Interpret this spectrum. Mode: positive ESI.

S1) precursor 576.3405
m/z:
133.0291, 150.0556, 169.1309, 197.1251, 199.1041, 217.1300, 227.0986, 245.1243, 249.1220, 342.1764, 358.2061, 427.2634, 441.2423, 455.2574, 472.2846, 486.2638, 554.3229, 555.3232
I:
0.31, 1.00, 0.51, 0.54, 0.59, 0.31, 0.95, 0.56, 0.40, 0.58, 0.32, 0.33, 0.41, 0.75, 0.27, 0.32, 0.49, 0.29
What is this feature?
Likely formula C29H45N5O7 ([M+H]+, ion C29H46N5O7+). This scan alone may not settle the call. Retention 276 s.
Peaks: 441.2423 = C28H31N3O2+•; 427.2634 = C28H33N3O+•; 342.1764 = C14H24N5O5+; 245.1243 = C9H17N4O4+; 227.0986 = C5H15N4O6+; 217.1300 = C8H17N4O3+; 199.1041 = C4H15N4O5+; 197.1251 = C5H17N4O4+; 150.0556 = C8H8NO2+; 133.0291 = C8H5O2+

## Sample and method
Source given for the study: food metagenome
Acquired on: maXis
Preparation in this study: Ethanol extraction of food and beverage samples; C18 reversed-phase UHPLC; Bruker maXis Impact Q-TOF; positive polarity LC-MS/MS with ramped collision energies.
Material: food and beverage
Extract: ethanol
Method: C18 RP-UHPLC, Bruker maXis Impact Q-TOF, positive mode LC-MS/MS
Title: Global Foodomics dataset 3500
Accession: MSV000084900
